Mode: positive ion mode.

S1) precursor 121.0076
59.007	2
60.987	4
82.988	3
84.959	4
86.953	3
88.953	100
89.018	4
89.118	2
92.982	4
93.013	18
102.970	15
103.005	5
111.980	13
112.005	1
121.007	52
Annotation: Likely inorganic or metal-containing ion. Confidence 0.80. Retention time: 9.8 min.

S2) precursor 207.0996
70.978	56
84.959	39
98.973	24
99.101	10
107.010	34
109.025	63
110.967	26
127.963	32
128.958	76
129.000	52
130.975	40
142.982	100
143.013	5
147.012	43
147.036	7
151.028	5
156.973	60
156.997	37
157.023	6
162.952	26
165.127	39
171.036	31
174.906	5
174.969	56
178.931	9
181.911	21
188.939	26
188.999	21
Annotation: Best ion formula, uncertain: C10H16NaO3+. This ion alone may not settle the call. Some main peaks are unassigned, so the spectrum may be mixed. Retention time: 9.9 min.

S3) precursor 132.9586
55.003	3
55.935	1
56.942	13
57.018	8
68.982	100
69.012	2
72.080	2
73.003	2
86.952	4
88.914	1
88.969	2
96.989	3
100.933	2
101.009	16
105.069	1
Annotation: Likely inorganic or metal-containing ion. Confidence 0.80. Retention time: 9.9 min.

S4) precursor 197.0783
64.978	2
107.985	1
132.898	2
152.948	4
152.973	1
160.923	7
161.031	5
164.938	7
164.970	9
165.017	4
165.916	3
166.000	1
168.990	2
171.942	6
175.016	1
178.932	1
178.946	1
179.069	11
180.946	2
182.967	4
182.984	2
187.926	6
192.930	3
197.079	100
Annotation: Best ion formula, uncertain: C8H14NaO4+. This ion alone may not settle the call. Retention time: 9.9 min.

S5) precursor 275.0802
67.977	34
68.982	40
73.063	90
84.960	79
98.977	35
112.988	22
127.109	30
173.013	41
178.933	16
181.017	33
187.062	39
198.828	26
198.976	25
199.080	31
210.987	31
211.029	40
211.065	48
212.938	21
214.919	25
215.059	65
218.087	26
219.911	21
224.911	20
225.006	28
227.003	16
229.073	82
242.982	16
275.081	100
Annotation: Precursor loses CH2O2 to 229.073, C2H4O2 to 215.059, CH2O2 + H2O to 211.065. Formula: undetermined. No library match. Retention time: 9.9 min.

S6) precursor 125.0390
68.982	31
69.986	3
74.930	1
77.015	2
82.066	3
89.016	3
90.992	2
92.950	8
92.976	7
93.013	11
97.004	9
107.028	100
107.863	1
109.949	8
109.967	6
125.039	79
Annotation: Reads as aluminium adduct ion (AlC2H10O4+). Confidence 0.79. Retention time: 9.9 min.

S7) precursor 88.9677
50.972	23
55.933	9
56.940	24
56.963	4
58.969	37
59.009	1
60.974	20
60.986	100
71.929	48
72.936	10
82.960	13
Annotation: Likely inorganic or metal-containing ion. Confidence 0.80. Retention time: 10.1 min.

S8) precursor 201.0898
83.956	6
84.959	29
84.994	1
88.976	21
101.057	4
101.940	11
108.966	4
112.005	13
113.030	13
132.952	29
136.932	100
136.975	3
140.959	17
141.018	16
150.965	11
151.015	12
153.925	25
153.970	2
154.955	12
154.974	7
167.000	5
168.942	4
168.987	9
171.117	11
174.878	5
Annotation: Best ion formula, uncertain: C11H14NaO2+. This ion alone may not settle the call. Some main peaks are unassigned, so the spectrum may be mixed. Retention time: 10.1 min.

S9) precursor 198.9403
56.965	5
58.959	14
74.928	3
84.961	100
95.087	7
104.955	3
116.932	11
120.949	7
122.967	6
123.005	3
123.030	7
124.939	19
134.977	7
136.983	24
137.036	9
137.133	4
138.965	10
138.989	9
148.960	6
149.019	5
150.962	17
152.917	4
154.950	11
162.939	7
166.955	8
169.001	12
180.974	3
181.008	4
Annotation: Precursor loses CO2 to 154.950, C2H2O3 to 124.939. Formula: undetermined. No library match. Retention time: 10.2 min.

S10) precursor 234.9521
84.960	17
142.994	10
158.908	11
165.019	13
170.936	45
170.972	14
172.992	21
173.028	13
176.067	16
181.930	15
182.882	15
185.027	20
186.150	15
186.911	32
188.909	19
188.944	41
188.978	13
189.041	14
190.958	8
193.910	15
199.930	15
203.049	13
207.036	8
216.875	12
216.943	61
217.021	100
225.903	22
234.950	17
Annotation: Precursor loses C2H6O to 188.909, CH2O2 + H2O to 170.936. Formula: undetermined. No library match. Retention time: 10.2 min.

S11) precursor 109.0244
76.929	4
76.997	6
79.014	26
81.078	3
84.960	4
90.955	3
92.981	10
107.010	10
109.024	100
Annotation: Precursor loses CH2O to 79.014, CH4O to 76.997. Formula: undetermined. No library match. Retention time: 10.2 min.

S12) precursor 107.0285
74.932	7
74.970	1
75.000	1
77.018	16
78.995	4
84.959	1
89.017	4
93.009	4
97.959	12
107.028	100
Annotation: Precursor loses H2O to 89.017, CH2O to 77.018. Formula: undetermined. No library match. Retention time: 10.2 min.

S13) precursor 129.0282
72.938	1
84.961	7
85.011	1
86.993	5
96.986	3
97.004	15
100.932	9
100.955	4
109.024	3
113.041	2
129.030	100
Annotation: Likely inorganic or metal-containing ion. Confidence 0.80. Retention time: 10.2 min.

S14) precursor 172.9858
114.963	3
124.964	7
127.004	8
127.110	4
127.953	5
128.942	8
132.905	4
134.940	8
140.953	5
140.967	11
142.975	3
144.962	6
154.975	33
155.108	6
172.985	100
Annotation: Precursor loses H2O to 154.975. Formula: undetermined. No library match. Retention time: 10.2 min.

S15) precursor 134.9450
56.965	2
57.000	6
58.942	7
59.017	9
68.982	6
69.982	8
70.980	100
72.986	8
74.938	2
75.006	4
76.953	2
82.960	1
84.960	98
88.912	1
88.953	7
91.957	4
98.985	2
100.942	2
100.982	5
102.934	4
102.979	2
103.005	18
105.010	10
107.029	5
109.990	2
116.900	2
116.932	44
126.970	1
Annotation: Likely inorganic or metal-containing ion. Confidence 0.80. Retention time: 10.3 min.

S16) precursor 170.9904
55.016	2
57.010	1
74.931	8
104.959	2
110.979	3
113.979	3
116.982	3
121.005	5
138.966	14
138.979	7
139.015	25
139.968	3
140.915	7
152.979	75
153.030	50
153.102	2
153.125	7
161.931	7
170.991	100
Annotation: Reads as calcium adduct ion (CaC4H7N2OS+). Confidence 0.69. Retention time: 10.3 min.

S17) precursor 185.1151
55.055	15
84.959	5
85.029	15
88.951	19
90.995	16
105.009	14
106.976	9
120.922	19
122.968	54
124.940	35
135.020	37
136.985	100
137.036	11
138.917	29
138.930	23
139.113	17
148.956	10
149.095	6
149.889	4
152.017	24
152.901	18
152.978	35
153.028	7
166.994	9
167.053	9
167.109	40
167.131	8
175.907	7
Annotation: Formula: undetermined. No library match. Retention time: 10.3 min.

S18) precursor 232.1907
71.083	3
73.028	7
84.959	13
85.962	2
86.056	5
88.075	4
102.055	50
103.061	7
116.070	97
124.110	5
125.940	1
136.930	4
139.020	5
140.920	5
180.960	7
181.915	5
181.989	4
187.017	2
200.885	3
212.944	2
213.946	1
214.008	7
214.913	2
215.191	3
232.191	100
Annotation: The ion is C12H26NO3+. This scan alone may not settle the call. Confidence 0.97. Retention time: 10.3 min.
Peak formulas, by exact mass: 73.028 C3H5O2+ | 88.075 C4H10NO+ | 102.055 C4H8NO2+ | 116.070 C5H10NO2+ | 232.191 precursor

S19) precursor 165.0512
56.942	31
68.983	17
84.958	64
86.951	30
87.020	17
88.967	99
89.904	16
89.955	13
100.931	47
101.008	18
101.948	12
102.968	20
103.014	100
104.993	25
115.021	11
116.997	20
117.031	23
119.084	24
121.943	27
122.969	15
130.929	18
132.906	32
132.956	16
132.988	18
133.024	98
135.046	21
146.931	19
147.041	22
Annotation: Precursor loses H2O to 147.041, CH4O to 133.024. Formula: undetermined. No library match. Retention time: 10.4 min.

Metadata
MS platform: 6545 Q-TOF LC/MS
Run type: blank
Title: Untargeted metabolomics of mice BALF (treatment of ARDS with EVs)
Keywords: BALF, Mouse, ARDS, Lung inflammation, Extracellular vesicles
